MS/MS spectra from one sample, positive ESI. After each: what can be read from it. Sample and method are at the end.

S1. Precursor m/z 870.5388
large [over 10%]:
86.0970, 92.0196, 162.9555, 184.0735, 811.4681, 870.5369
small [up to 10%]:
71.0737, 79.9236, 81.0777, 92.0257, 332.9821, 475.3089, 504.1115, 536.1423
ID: Precursor loses C3H9N to 811.4681. Low-mass fragments fit 86.0970 C5H12N+. RT 13.1 min.

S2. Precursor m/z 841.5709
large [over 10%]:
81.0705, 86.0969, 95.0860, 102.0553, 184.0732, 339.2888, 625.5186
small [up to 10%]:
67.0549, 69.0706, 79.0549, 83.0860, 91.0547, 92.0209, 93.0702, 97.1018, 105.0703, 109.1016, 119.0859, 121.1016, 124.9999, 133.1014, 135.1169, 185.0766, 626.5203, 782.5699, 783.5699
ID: Best ion formula, uncertain: C45H82N2O10P+. Another ion of the same compound would help confirm this. Estimated probability 0.79. RT 12.2 min.
Fragment ions: 782.5699 = C44H81NO8P+; 184.0732 = C5H15NO4P+; 135.1169 = C10H15+; 124.9999 = C2H6O4P+; 119.0859 = C9H11+; 109.1016 = C8H13+; 105.0703 = C8H9+; 102.0553 = C4H8NO2+; 95.0860 = C7H11+; 93.0702 = C7H9+; 91.0547 = C7H7+; 86.0969 = C5H12N+; 83.0860 = C6H11+; 81.0705 = C6H9+; 79.0549 = C6H7+; 69.0706 = C5H9+; 67.0549 = C5H7+

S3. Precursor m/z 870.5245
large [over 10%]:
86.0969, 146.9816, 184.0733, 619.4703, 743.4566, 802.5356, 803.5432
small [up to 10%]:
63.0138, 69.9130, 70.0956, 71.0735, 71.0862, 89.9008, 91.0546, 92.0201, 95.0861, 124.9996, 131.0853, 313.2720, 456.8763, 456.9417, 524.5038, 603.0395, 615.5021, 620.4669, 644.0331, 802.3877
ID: Low-mass fragments fit 86.0969 C5H12N+, 71.0862 C5H11+. RT 12.0 min.

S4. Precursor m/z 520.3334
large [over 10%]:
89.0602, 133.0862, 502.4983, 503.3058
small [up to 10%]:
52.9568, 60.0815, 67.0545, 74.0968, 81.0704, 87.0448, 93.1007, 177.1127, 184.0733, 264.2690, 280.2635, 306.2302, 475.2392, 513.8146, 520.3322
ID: [M+NH4]+ of C22H46O12; probably undecaethylene glycol, OCCOCCOCCOCCOCCOCCOCCOCCOCCOCCOCCO or a near isomer. Likely class: Organooxygen compounds. Estimated probability 0.70. RT 13.1 min.
Fragment ions: 520.3322 = C22H50NO12+ precursor; 280.2635 = C18H34NO+; 264.2690 = C18H34N+; 177.1127 = C8H17O4+; 133.0862 = C6H13O3+; 89.0602 = C4H9O2+; 87.0448 = C4H7O2+; 81.0704 = C6H9+; 67.0545 = C5H7+
Chance of each structure for C22H46O12 [M+NH4]+: undecaethylene glycol, OCCOCCOCCOCCOCCOCCOCCOCCOCCOCCOCCO, p=29%; other, p=71%

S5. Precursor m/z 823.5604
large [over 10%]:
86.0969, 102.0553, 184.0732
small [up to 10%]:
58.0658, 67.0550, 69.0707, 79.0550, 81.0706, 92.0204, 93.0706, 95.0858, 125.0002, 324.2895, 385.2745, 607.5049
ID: Low-mass fragments fit 102.0553 C4H8NO2+, 86.0969 C5H12N+. RT 12.5 min.

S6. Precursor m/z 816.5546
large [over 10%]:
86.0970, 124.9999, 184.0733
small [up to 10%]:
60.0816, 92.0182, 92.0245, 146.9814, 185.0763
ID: Low-mass fragments fit 92.0245 C4H2N3+, 86.0970 C5H12N+. RT 12.8 min.

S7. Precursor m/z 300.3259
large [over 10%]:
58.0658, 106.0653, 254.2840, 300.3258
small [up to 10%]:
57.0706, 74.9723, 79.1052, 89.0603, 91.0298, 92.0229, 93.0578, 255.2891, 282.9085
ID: Composition C19H42NO+; not identified further. RT 13.4 min.

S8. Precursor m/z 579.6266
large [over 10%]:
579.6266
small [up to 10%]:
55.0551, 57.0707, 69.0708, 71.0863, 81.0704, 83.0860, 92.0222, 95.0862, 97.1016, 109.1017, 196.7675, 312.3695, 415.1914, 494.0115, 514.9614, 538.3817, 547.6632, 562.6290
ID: Best ion formula, uncertain: C39H80NO+. What was isolated is the M+1 isotope of that ion. Estimated probability 0.77. RT 13.1 min.

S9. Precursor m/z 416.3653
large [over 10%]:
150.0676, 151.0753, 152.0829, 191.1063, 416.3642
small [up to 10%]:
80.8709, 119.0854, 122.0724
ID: Low-mass fragments fit 119.0854 C9H11+. Formula candidates: C24H51NO2P+, score 0.17. RT 13.4 min.

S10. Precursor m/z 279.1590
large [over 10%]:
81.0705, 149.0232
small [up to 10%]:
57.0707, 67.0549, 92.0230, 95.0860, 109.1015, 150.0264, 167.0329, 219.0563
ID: [M+H]+ of C16H22O4; a weak lead is Dibutyl phthalate, CCCCOC(=O)c1ccccc1C(=O)OCCCC or something close to it. Likely class: Benzene and substituted derivatives. Estimated probability 0.66. RT 12.7 min.
Fragment ions: 149.0232 = C8H5O3+; 95.0860 = C7H11+; 81.0705 = C6H9+; 67.0549 = C5H7+; 57.0707 = C4H9+
Chance of each structure for C16H22O4 [M+H]+: Dibutyl phthalate, CCCCOC(=O)c1ccccc1C(=O)OCCCC, p=66%; Diisobutyl phthalate, CC(C)COC(=O)c1ccccc1C(=O)OCC(C)C, p=8%; other, p=26%

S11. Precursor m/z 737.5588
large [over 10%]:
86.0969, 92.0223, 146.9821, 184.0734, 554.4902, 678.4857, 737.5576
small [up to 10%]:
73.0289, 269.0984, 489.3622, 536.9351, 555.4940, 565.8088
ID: Composition C40H79N2NaO6P+; not identified further. Estimated probability 0.99. RT 12.4 min.
Fragment ions: 737.5576 = C40H79N2NaO6P+ precursor; 678.4857 = C37H70NNaO6P+; 146.9821 = C2H5NaO4P+; 86.0969 = C5H12N+; 73.0289 = C3H5O2+

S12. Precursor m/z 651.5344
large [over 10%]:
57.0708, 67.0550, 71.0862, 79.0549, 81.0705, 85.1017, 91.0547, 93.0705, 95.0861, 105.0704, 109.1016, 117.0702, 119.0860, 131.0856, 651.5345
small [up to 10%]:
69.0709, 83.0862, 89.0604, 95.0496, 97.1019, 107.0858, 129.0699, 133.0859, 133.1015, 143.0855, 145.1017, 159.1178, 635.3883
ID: Best ion formula, uncertain: C43H71O4+. RT 12.7 min.
Fragment ions: 651.5345 = C43H71O4+ precursor; 159.1178 = C12H15+; 145.1017 = C11H13+; 143.0855 = C11H11+; 133.1015 = C10H13+; 131.0856 = C10H11+; 129.0699 = C10H9+; 119.0860 = C9H11+; 117.0702 = C9H9+; 109.1016 = C8H13+; 107.0858 = C8H11+; 105.0704 = C8H9+; 97.1019 = C7H13+; 95.0861 = C7H11+; 95.0496 = C6H7O+; 93.0705 = C7H9+; 91.0547 = C7H7+; 85.1017 = C6H13+; 83.0862 = C6H11+; 81.0705 = C6H9+; 79.0549 = C6H7+; 71.0862 = C5H11+; 69.0709 = C5H9+; 67.0550 = C5H7+; 57.0708 = C4H9+

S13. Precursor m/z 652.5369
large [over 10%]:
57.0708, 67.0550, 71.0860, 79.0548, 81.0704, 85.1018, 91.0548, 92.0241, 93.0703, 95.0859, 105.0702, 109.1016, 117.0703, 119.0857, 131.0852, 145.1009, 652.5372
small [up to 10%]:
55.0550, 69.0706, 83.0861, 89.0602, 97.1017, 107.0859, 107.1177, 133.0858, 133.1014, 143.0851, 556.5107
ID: Low-mass fragments fit 133.1014 C10H13+, 119.0857 C9H11+, 117.0703 C9H9+, 109.1016 C8H13+, 107.0859 C8H11+, 105.0702 C8H9+, 97.1017 C7H13+, 95.0859 C7H11+, 93.0703 C7H9+, 92.0241 C4H2N3+, 91.0548 C7H7+, 89.0602 C4H9O2+, 85.1018 C6H13+, 83.0861 C6H11+, 81.0704 C6H9+, 79.0548 C6H7+, 71.0860 C5H11+, 69.0706 C5H9+, 67.0550 C5H7+, 55.0550 C4H7+. Possible markers: 91.0548 (benzyl or tropylium), 89.0602 (polyethylene glycol unit). RT 12.9 min.

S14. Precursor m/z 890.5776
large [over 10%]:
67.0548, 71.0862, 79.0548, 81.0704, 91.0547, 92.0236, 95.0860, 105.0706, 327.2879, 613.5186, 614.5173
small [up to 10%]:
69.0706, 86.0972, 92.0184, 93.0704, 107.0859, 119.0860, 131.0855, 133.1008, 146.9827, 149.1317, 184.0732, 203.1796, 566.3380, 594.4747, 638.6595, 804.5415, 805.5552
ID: Composition C46H85NO13P+; not identified further. RT 12.3 min.

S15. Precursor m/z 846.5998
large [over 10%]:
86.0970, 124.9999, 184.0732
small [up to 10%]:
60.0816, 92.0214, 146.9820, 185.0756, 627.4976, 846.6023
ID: Likely formula C49H84NO8P ([M+H]+, ion C49H85NO8P+). Likely class: Glycerophospholipids. Estimated probability 0.82. RT 11.1 min.
Fragment ions: 846.6023 = C49H85NO8P+ precursor; 184.0732 = C5H15NO4P+; 124.9999 = C2H6O4P+; 86.0970 = C5H12N+

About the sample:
Species: Homo sapiens
MS platform: Q-Exactive MS
Study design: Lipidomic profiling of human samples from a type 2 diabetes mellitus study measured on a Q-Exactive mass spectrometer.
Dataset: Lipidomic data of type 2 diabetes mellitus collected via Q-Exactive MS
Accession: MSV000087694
